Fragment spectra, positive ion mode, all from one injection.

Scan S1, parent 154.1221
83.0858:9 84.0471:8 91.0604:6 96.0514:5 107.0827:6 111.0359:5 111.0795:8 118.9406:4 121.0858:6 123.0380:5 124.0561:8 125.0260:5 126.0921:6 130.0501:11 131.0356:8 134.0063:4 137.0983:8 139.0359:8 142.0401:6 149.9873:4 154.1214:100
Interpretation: Ion formula probably C9H16NO+. A better scan would help confirm this. Elutes at 142 s.

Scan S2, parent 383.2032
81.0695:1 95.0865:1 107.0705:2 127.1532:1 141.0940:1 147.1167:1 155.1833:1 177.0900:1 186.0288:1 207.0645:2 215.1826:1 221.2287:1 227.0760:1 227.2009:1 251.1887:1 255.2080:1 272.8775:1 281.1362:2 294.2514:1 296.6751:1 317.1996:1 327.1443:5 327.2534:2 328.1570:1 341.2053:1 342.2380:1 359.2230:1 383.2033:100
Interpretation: Ion formula probably C18H32NaO7+. Elutes at 367 s.

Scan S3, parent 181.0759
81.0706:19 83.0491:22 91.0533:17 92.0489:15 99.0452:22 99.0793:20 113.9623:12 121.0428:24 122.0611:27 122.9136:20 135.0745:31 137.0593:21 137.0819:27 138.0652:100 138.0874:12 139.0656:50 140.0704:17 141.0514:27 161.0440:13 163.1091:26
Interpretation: By mass alone: 91.0533 C7H7+. Elutes at 39 s.

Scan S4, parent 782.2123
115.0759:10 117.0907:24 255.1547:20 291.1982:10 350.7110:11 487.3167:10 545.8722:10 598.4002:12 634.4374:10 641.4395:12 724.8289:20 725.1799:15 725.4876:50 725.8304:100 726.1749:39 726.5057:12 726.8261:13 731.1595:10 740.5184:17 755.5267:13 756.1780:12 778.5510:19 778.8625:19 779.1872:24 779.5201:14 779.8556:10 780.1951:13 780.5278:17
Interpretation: By mass alone: 117.0907 C6H13O2+, 115.0759 C6H11O2+. Elutes at 612 s.

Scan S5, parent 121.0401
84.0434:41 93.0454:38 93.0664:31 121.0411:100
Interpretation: Ion formula probably C6H5N2O+. Possibly formed in the source. Elutes at 34 s.

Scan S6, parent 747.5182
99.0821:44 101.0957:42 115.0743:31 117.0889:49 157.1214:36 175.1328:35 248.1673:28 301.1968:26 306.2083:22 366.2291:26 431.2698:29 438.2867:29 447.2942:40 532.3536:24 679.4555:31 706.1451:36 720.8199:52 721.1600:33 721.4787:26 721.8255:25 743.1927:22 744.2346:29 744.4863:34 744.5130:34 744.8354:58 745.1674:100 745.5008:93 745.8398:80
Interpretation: Losses from the precursor: C5H8 to 679.4555. By mass alone: 101.0957 C6H13O+. Elutes at 599 s.

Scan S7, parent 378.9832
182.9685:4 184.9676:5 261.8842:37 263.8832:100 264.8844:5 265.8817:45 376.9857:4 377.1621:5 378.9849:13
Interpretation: Likely inorganic or metal-containing ion. Elutes at 171 s.

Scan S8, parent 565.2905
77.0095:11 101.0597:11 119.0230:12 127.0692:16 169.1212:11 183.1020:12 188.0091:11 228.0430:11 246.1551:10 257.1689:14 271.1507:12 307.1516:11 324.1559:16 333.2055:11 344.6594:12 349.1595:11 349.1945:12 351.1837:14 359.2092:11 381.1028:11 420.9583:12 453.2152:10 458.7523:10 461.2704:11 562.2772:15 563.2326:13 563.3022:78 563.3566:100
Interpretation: By mass alone: 101.0597 C5H9O2+. Elutes at 245 s.

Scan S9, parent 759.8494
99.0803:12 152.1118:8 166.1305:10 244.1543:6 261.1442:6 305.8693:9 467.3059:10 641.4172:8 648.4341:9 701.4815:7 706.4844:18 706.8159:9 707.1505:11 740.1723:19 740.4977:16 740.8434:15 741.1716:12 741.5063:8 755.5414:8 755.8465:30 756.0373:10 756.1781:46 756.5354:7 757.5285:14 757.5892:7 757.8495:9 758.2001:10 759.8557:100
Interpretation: By mass alone: 99.0803 C6H11O+. Elutes at 613 s.

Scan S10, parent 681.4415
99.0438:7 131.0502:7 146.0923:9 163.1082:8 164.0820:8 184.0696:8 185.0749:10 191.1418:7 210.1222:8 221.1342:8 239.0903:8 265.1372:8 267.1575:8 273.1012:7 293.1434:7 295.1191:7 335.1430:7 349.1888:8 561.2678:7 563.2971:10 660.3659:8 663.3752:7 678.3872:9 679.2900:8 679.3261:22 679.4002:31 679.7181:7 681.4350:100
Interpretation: By mass alone: 146.0923 C5H12N3O2+, 99.0438 C5H7O2+. Elutes at 263 s.
